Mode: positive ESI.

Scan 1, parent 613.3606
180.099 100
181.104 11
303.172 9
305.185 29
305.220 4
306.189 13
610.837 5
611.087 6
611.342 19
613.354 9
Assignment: Ion formula probably C33H49N4O7+. It comes off at 3.3 min.
Peaks: 305.185 C17H25N2O3+; 613.354 precursor

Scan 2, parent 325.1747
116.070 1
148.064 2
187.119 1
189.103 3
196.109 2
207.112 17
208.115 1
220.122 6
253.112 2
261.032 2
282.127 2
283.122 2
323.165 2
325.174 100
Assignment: Small ions: 116.070 C5H10NO2+. Formula candidates: C16H25N2O5+, score 0.10. It comes off at 2.2 min.

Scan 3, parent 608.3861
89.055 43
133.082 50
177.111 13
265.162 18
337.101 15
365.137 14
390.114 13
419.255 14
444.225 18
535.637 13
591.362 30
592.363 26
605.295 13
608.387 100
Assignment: Composition C26H58NO14+; not identified further. A better scan would help confirm this. It comes off at 2.7 min.

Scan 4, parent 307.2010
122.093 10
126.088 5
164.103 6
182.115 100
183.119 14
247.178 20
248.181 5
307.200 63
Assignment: Ion C17H27N2O3+, likely [M+H]+ of C17H26N2O3; structure open. It comes off at 3.2 min.
Peaks: 182.115 C10H16NO2+ (loss of C7H11NO); 247.178 C15H23N2O+ (loss of C2H4O2); 307.200 precursor

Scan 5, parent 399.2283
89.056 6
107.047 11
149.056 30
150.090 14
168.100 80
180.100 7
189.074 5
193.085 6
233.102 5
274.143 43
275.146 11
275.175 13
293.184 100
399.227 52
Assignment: Ion C23H31N2O4+, likely [M+H]+ of C23H30N2O4; structure open. A better scan would help confirm this. It comes off at 3.3 min.
Peaks: 149.056 C4H9N2O4+; 150.090 C9H12NO+; 168.100 C9H14NO2+; 180.100 C10H14NO2+; 193.085 C11H13O3+; 274.143 C16H20NO3+ (loss of C7H11NO); 293.184 C16H25N2O3+ (loss of C7H6O); 399.227 precursor

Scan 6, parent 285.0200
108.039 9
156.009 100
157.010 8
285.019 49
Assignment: [M+H]+ of C10H9ClN4O2S, probably Sulfachloropyridazine, Nc1ccc(S(=O)(=O)Nc2ccc(Cl)nn2)cc1. Class: Benzene and substituted derivatives. It comes off at 2.6 min.
Ranked candidates for C10H9ClN4O2S [M+H]+: Sulfachloropyridazine, Nc1ccc(S(=O)(=O)Nc2ccc(Cl)nn2)cc1, p=0.89; Sulfaclozine, Nc1ccc(S(=O)(=O)Nc2cncc(Cl)n2)cc1, p=0.04; something else, p=0.07

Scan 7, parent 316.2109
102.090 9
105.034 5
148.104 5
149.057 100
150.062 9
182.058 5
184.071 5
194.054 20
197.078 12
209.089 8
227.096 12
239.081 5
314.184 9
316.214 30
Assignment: Ion formula probably C16H30NO5+. A better scan would help confirm this. Much of the strong signal is not assigned to this ion. It comes off at 2.3 min.

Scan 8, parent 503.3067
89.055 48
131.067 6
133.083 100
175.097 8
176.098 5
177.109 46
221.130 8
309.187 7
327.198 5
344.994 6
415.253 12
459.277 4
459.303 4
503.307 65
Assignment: Composition C22H47O12+; not identified further. A better scan would help confirm this. Much of the strong signal is not assigned to this ion. It comes off at 2.6 min.

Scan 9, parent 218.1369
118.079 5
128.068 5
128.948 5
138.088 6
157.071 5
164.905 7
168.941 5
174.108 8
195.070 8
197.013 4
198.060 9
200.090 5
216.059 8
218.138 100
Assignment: Ion formula probably C10H20NO4+. A better scan would help confirm this. It comes off at 0.5 min.

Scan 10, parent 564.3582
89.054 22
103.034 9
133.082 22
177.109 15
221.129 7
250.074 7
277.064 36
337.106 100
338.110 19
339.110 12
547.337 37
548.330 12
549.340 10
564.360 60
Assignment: Ion formula probably C24H54NO13+. A better scan would help confirm this. Much of the strong signal is not assigned to this ion. It comes off at 2.6 min.

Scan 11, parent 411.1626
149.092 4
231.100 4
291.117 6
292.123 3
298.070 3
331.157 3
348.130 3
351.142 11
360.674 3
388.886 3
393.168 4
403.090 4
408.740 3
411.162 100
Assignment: Ion formula probably C18H28NaO9+. A better scan would help confirm this. It comes off at 3.3 min.

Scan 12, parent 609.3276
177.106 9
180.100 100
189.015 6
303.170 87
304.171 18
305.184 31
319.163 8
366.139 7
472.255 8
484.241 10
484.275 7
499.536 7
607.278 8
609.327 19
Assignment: Ion formula probably C33H45N4O7+. Class: Tetrapyrroles and derivatives. It comes off at 3.2 min.
Peaks: 180.100 C10H14NO2+; 189.015 C5H5N2O6+; 303.170 C17H23N2O3+; 319.163 C17H23N2O4+; 484.275 C27H38N3O5+ (loss of C6H7NO2); 609.327 precursor
Ranked candidates for C33H44N4O7 [M+H]+: CCC1=C(C)C(O)(Cc2[nH]c(Cc3[nH]c(C=C4NC(=O)C(C)C4CC)c(C)c3CCC(=O)O)c(CCC(=O)O)c2C)NC1=O, p=0.04; CCC1C(=O)NC(Cc2[nH]c(Cc3[nH]c(C=C4NC(=O)C(C)C4CC)c(C)c3CCC(=O)O)c(CCC(=O)O)c2C)C1=CO, p=0.04; CC=C1C(=O)NC(Cc2[nH]c(Cc3[nH]c(C=C4C(CC)C(C)C5(O)ON45)c(C)c3CCC(=O)O)c(CCC(=O)O)c2C)C1C, p=0.03; something else, p=0.89

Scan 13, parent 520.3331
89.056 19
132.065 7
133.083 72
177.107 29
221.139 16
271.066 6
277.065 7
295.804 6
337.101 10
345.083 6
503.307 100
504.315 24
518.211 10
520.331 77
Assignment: [M+NH4]+ of C22H46O12, probably undecaethylene glycol, OCCOCCOCCOCCOCCOCCOCCOCCOCCOCCOCCO. It comes off at 2.6 min.

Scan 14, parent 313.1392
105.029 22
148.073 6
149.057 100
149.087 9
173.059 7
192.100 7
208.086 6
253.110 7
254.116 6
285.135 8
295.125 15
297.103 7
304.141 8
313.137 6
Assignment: Ion formula probably C14H21N2O6+. A better scan would help confirm this. Much of the strong signal is not assigned to this ion. It comes off at 2.1 min.

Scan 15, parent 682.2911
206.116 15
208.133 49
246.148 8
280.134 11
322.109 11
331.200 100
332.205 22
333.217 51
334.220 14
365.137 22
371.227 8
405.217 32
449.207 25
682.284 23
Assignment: Formula candidates: C29H48NO17+, score 0.21. It comes off at 3.1 min.

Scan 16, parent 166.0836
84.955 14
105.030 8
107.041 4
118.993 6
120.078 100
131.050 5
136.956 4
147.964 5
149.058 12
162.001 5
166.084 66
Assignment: Mass differences fit NH3 to 149.058, CH2O2 to 120.078. Formula candidates: C4H12N3O4+, score 0.10; C7H13NNaO2+, score 0.10. It comes off at 0.6 min.

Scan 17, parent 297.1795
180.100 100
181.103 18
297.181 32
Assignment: Ion C15H25N2O4+, likely [M+H]+ of C15H24N2O4; structure open. A better scan would help confirm this. It comes off at 2.3 min.
Peaks: 180.100 C10H14NO2+ (loss of C5H11NO2); 297.181 precursor

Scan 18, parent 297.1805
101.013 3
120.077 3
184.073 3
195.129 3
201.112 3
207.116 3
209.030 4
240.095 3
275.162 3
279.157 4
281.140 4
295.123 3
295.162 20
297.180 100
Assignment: Ion formula probably C15H25N2O4+. A better scan would help confirm this. It comes off at 2.2 min.

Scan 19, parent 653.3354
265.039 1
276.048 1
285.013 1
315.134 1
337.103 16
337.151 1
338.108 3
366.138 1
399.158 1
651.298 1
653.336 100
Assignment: Ion formula probably C28H54NaO15+. This ion alone may not settle the call. It comes off at 2.6 min.
Peaks: 265.039 C5H13O12+; 653.336 precursor

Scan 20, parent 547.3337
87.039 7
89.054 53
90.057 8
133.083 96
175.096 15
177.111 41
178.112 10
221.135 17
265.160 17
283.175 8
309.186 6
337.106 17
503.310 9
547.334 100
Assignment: Ion formula probably C24H51O13+. A better scan would help confirm this. It comes off at 2.6 min.

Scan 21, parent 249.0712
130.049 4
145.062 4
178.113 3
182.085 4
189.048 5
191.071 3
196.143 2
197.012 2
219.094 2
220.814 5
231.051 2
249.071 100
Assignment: Composition C11H14NaO5+; not identified further. This ion alone may not settle the call. It comes off at 2.5 min.

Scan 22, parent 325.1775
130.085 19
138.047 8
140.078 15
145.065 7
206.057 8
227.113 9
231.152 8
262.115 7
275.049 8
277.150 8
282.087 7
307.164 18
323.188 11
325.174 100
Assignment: Mass differences fit H2O to 307.164. It comes off at 2.4 min.

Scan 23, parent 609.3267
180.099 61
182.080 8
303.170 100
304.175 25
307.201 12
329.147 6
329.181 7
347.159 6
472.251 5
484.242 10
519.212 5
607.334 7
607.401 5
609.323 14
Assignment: Ion C33H45N4O7+, likely [M+H]+ of C33H44N4O7; structure open. Class: Tetrapyrroles and derivatives. A better scan would help confirm this. It comes off at 3.2 min.
Peaks: 182.080 C9H12NO3+; 307.201 C17H27N2O3+; 347.159 C18H23N2O5+; 472.251 C30H34NO4+ (loss of C3H11N3O3); 609.323 precursor
Ranked candidates for C33H44N4O7 [M+H]+: CCC1=C(C)C(Cc2[nH]c(Cc3[nH]c(CC4NC(=O)C(C)=C4CCO)c(C)c3CCC(=O)O)c(CCC(=O)O)c2C)NC1=O, p=0.22; CC=C1C(=O)NC(Cc2[nH]c(Cc3[nH]c(=CC4NC(=O)C(C)C4CC)c(=CO)c3CCC(=O)O)c(CCC(=O)O)c2C)C1C, p=0.03; CCC1C(=O)NC(Cc2[nH]c(Cc3[nH]c(C=C4NC(=O)C(C)C4CC)c(C)c3CCC(=O)O)c(CCC(=O)O)c2C)C1=CO, p=0.03; something else, p=0.72

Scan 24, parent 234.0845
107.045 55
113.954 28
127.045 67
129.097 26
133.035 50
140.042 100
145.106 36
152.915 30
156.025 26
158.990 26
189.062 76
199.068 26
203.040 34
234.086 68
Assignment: Ion formula probably C9H13N3NaO3+. This ion alone may not settle the call. It comes off at 0.4 min.

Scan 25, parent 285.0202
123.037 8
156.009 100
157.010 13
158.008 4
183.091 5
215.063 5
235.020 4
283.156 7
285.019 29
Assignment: Tentatively Sulfaclozine, Nc1ccc(S(=O)(=O)Nc2cncc(Cl)n2)cc1 (C10H9ClN4O2S, [M+H]+). Class: Benzene and substituted derivatives. It comes off at 2.7 min.
Ranked candidates for C10H9ClN4O2S [M+H]+: Sulfaclozine, Nc1ccc(S(=O)(=O)Nc2cncc(Cl)n2)cc1, p=0.56; Sulfachloropyridazine, Nc1ccc(S(=O)(=O)Nc2ccc(Cl)nn2)cc1, p=0.36; something else, p=0.08

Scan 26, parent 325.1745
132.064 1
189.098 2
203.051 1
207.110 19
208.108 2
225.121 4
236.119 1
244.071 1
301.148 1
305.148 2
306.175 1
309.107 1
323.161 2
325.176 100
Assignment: Small ions: 132.064 C5H10NO3+. Formula candidates: C16H25N2O5+, score 0.12. It comes off at 2.2 min.

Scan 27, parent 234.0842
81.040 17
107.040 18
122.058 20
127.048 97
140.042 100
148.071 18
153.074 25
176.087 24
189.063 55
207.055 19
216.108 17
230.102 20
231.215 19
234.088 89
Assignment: Mass differences fit CH3NO to 189.063. It comes off at 0.5 min.

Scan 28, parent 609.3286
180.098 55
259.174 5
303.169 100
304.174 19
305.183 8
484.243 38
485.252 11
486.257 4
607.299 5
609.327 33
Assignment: Ion C33H45N4O7+, likely [M+H]+ of C33H44N4O7; structure open. Class: Tetrapyrroles and derivatives. A better scan would help confirm this. It comes off at 3.3 min.
Peaks: 259.174 C11H23N4O3+; 303.169 C17H23N2O3+; 485.252 C28H37O7+ (loss of C5H8N4); 609.327 precursor
Ranked candidates for C33H44N4O7 [M+H]+: CCC1=C(C)C(Cc2[nH]c(Cc3[nH]c(CC4NC(=O)C(C)=C4CCO)c(C)c3CCC(=O)O)c(CCC(=O)O)c2C)NC1=O, p=0.22; CC=C1C(=O)NC(Cc2[nH]c(Cc3[nH]c(=CC4NC(=O)C(C)C4CC)c(=CO)c3CCC(=O)O)c(CCC(=O)O)c2C)C1C, p=0.03; CCC1C(=O)NC(Cc2[nH]c(Cc3[nH]c(C=C4NC(=O)C(C)C4CC)c(C)c3CCC(=O)O)c(CCC(=O)O)c2C)C1=CO, p=0.03; something else, p=0.72

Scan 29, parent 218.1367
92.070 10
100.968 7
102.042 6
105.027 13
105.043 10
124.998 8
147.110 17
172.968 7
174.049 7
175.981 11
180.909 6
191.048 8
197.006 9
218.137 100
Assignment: Composition C10H20NO4+; not identified further. A better scan would help confirm this. It comes off at 0.4 min.

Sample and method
Sample origin: Homo sapiens
MS platform: maXis
Material: feces
Clinical group: healthy
Title: DrugMetabolism
